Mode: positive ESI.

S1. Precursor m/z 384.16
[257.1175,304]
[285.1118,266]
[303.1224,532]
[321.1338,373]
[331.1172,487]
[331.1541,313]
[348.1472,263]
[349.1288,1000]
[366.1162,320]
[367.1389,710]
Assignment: Reads as metal adduct ion. Estimated probability 0.69. tR 238 s.

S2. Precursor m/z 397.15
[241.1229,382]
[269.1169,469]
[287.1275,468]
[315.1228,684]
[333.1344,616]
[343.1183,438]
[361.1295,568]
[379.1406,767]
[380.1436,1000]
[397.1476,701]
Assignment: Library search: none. No formula scored well. tR 238 s.

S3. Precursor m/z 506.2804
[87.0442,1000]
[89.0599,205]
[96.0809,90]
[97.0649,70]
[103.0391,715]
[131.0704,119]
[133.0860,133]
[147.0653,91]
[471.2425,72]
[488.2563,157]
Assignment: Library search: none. No formula scored well. Low-mass fragments fit 133.0860 C6H13O3+, 131.0704 C6H11O3+, 103.0391 C4H7O3+, 97.0649 C6H9O+, 96.0809 C6H10N+, 89.0599 C4H9O2+, 87.0442 C4H7O2+. Commonly read as 89.0599 (polyethylene glycol unit), though other structures fit. tR 239 s.

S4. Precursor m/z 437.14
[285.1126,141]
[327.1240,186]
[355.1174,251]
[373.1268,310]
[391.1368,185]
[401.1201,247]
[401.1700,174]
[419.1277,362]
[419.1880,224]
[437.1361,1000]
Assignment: Reads as metal adduct ion. Estimated probability 0.80. tR 240 s.

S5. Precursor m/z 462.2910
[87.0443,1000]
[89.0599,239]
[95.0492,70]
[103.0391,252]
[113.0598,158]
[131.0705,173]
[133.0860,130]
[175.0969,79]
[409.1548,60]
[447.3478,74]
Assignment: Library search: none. No formula scored well. Low-mass fragments fit 133.0860 C6H13O3+, 131.0705 C6H11O3+, 113.0598 C6H9O2+, 103.0391 C4H7O3+, 95.0492 C6H7O+, 89.0599 C4H9O2+, 87.0443 C4H7O2+. Commonly read as 89.0599 (polyethylene glycol unit), though other structures fit. tR 242 s.

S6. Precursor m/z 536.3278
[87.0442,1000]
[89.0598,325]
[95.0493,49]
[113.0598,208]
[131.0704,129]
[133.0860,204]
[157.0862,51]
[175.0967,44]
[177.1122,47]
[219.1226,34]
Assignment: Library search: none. No formula scored well. Low-mass fragments fit 157.0862 C8H13O3+, 133.0860 C6H13O3+, 131.0704 C6H11O3+, 113.0598 C6H9O2+, 89.0598 C4H9O2+, 87.0442 C4H7O2+. Commonly read as 133.0860 (polyethylene glycol unit), 89.0598 (polyethylene glycol unit), though other structures fit. tR 244 s.

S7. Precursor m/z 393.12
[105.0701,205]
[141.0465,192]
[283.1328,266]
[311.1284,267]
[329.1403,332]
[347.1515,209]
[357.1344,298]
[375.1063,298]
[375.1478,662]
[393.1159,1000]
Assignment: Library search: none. No formula scored well. Low-mass fragments fit 105.0701 C8H9+. tR 245 s.

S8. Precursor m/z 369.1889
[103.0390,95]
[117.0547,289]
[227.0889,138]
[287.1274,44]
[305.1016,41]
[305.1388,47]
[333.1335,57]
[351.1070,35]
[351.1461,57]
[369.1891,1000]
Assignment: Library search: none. No formula scored well. Low-mass fragments fit 117.0547 C5H9O3+, 103.0390 C4H7O3+. tR 253 s.

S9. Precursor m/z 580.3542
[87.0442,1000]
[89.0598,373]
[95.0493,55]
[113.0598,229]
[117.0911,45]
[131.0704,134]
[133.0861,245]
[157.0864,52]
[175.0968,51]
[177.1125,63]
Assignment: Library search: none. No formula scored well. Low-mass fragments fit 157.0864 C8H13O3+, 133.0861 C6H13O3+, 131.0704 C6H11O3+, 113.0598 C6H9O2+, 95.0493 C6H7O+, 89.0598 C4H9O2+, 87.0442 C4H7O2+. Commonly read as 133.0861 (polyethylene glycol unit), 89.0598 (polyethylene glycol unit), though other structures fit. tR 255 s.

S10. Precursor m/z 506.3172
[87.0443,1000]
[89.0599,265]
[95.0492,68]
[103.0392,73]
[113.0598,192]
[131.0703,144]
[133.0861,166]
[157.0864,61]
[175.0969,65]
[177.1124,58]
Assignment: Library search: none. No formula scored well. Low-mass fragments fit 157.0864 C8H13O3+, 133.0861 C6H13O3+, 131.0703 C6H11O3+, 113.0598 C6H9O2+, 103.0392 C4H7O3+, 95.0492 C6H7O+, 89.0599 C4H9O2+, 87.0443 C4H7O2+. Commonly read as 133.0861 (polyethylene glycol unit), 89.0599 (polyethylene glycol unit), though other structures fit. tR 255 s.

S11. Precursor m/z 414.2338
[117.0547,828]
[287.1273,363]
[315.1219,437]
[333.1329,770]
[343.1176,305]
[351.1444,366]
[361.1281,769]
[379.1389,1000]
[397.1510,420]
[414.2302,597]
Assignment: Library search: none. No formula scored well. Low-mass fragments fit 117.0547 C5H9O3+. tR 256 s.

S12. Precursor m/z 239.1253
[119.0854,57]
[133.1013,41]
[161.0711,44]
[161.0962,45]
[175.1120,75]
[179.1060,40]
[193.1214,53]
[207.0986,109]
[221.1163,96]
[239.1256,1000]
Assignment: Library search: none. No formula scored well. tR 256 s.

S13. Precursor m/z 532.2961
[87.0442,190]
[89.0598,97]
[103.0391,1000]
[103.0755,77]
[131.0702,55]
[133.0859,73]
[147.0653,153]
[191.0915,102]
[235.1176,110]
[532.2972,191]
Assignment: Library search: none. No formula scored well. Low-mass fragments fit 133.0859 C6H13O3+, 131.0702 C6H11O3+, 103.0755 C5H11O2+, 103.0391 C4H7O3+, 89.0598 C4H9O2+, 87.0442 C4H7O2+. tR 260 s.

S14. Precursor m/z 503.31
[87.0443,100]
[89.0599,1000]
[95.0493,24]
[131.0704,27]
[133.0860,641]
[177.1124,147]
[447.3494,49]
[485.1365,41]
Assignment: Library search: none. No formula scored well. Low-mass fragments fit 133.0860 C6H13O3+, 89.0599 C4H9O2+, 87.0443 C4H7O2+. Commonly read as 133.0860 (polyethylene glycol unit), 89.0599 (polyethylene glycol unit), though other structures fit. tR 260 s.

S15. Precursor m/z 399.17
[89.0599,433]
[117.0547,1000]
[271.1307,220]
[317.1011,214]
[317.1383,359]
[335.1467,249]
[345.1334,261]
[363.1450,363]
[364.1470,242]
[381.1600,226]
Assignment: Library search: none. No formula scored well. Low-mass fragments fit 117.0547 C5H9O3+, 89.0599 C4H9O2+. Commonly read as 89.0599 (polyethylene glycol unit), though other structures fit. tR 263 s.

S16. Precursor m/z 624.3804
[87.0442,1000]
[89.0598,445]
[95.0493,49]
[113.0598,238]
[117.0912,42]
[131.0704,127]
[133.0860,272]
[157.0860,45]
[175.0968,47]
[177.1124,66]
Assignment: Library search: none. No formula scored well. Low-mass fragments fit 133.0860 C6H13O3+, 131.0704 C6H11O3+, 113.0598 C6H9O2+, 89.0598 C4H9O2+, 87.0442 C4H7O2+. Commonly read as 133.0860 (polyethylene glycol unit), 89.0598 (polyethylene glycol unit), though other structures fit. tR 265 s.

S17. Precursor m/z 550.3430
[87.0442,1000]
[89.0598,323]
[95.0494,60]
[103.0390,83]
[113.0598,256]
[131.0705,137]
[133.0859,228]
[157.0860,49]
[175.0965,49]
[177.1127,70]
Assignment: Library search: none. No formula scored well. Low-mass fragments fit 133.0859 C6H13O3+, 131.0705 C6H11O3+, 113.0598 C6H9O2+, 103.0390 C4H7O3+, 95.0494 C6H7O+, 89.0598 C4H9O2+, 87.0442 C4H7O2+. Commonly read as 133.0859 (polyethylene glycol unit), 89.0598 (polyethylene glycol unit), though other structures fit. tR 266 s.

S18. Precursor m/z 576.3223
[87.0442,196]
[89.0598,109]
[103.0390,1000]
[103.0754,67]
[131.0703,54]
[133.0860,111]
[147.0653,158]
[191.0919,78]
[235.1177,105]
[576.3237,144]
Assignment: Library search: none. No formula scored well. Low-mass fragments fit 133.0860 C6H13O3+, 131.0703 C6H11O3+, 103.0754 C5H11O2+, 103.0390 C4H7O3+, 89.0598 C4H9O2+, 87.0442 C4H7O2+. tR 271 s.

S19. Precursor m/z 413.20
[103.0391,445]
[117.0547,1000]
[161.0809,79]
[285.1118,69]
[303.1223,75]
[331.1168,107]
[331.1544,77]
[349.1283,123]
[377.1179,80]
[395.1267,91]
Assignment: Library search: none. No formula scored well. Low-mass fragments fit 117.0547 C5H9O3+, 103.0391 C4H7O3+. tR 272 s.

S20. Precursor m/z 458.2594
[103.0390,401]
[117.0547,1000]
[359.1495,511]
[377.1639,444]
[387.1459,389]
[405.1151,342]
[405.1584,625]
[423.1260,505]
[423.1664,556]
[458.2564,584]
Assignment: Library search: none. No formula scored well. Low-mass fragments fit 117.0547 C5H9O3+, 103.0390 C4H7O3+. tR 272 s.

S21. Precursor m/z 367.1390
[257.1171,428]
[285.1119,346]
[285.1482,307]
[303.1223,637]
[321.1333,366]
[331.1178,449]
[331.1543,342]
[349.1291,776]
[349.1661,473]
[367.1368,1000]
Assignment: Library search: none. No formula scored well. tR 273 s.

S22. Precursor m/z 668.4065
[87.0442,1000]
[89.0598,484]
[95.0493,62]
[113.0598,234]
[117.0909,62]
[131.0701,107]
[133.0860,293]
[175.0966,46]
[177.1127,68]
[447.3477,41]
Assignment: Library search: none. No formula scored well. Low-mass fragments fit 133.0860 C6H13O3+, 117.0909 C6H13O2+, 113.0598 C6H9O2+, 95.0493 C6H7O+, 89.0598 C4H9O2+, 87.0442 C4H7O2+. Commonly read as 133.0860 (polyethylene glycol unit), 89.0598 (polyethylene glycol unit), though other structures fit. tR 274 s.

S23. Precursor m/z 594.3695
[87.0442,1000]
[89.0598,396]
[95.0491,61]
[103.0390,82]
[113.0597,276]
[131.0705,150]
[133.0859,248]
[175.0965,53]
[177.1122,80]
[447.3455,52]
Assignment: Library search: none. No formula scored well. Low-mass fragments fit 133.0859 C6H13O3+, 131.0705 C6H11O3+, 113.0597 C6H9O2+, 103.0390 C4H7O3+, 95.0491 C6H7O+, 89.0598 C4H9O2+, 87.0442 C4H7O2+. Commonly read as 133.0859 (polyethylene glycol unit), 89.0598 (polyethylene glycol unit), though other structures fit. tR 276 s.

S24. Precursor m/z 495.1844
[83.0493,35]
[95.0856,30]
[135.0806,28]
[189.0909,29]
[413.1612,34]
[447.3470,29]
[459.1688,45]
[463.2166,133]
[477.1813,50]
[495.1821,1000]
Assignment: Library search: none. No formula scored well. Low-mass fragments fit 135.0806 C9H11O+, 95.0856 C7H11+, 83.0493 C5H7O+. tR 284 s.

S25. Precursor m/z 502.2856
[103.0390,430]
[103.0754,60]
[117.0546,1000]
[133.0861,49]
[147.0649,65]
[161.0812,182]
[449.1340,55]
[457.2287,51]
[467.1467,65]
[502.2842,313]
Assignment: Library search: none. No formula scored well. Low-mass fragments fit 117.0546 C5H9O3+, 103.0754 C5H11O2+, 103.0390 C4H7O3+. tR 285 s.

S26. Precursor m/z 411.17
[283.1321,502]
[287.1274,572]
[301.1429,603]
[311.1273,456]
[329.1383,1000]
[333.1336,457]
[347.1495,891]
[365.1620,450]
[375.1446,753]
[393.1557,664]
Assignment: Likely calcium adduct ion: CaC16H34NO6Cl+. Estimated probability 0.68. tR 288 s.

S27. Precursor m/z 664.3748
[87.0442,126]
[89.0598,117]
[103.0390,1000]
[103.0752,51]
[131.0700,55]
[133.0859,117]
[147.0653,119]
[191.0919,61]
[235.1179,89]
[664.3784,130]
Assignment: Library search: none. No formula scored well. Low-mass fragments fit 133.0859 C6H13O3+, 103.0752 C5H11O2+, 103.0390 C4H7O3+, 89.0598 C4H9O2+, 87.0442 C4H7O2+. tR 290 s.

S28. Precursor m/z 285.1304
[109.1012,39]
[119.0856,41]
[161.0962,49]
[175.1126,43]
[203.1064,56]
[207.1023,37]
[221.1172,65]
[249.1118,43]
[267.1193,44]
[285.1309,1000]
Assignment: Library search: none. No formula scored well. Low-mass fragments fit 119.0856 C9H11+, 109.1012 C8H13+. tR 291 s.

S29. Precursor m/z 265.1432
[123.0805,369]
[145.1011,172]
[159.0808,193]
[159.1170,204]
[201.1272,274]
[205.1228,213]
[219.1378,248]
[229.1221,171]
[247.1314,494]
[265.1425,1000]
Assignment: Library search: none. No formula scored well. Low-mass fragments fit 159.1170 C12H15+, 145.1011 C11H13+, 123.0805 C8H11O+. tR 293 s.

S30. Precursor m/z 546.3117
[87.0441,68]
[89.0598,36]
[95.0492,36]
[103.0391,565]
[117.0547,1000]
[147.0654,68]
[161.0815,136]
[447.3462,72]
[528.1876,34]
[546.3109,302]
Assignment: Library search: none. No formula scored well. Low-mass fragments fit 147.0654 C6H11O4+, 117.0547 C5H9O3+, 103.0391 C4H7O3+, 87.0441 C4H7O2+. tR 297 s.

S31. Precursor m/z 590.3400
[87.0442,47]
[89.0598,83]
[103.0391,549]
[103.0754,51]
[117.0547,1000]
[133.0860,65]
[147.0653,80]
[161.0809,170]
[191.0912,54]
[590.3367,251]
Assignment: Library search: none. No formula scored well. Low-mass fragments fit 133.0860 C6H13O3+, 117.0547 C5H9O3+, 103.0754 C5H11O2+, 103.0391 C4H7O3+, 89.0598 C4H9O2+. tR 307 s.

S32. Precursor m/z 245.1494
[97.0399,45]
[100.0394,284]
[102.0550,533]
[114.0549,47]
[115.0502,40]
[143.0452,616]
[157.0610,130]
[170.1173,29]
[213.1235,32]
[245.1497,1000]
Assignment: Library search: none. No formula scored well. Low-mass fragments fit 157.0610 C6H9N2O3+, 143.0452 C5H7N2O3+, 115.0502 C4H7N2O2+, 114.0549 C5H8NO2+, 102.0550 C4H8NO2+, 100.0394 C4H6NO2+, 97.0399 C4H5N2O+. tR 311 s.

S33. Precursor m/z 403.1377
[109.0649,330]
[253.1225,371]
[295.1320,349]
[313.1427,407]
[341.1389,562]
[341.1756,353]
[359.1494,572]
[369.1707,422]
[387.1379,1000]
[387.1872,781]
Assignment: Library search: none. No formula scored well. Low-mass fragments fit 109.0649 C7H9O+. tR 312 s.

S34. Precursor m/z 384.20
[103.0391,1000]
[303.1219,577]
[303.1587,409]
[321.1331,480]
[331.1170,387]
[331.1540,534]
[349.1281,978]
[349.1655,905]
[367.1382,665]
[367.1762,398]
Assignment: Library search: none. No formula scored well. Low-mass fragments fit 103.0391 C4H7O3+. tR 313 s.

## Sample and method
Source given for the study: environmental samples
Acquired on: Q Exactive
Sample: extract: PPL solid phase extraction; setting: coral reef; material: coral reef seawater dissolved organic matter
Project: Coral Reef DOM - HRAMP
MassIVE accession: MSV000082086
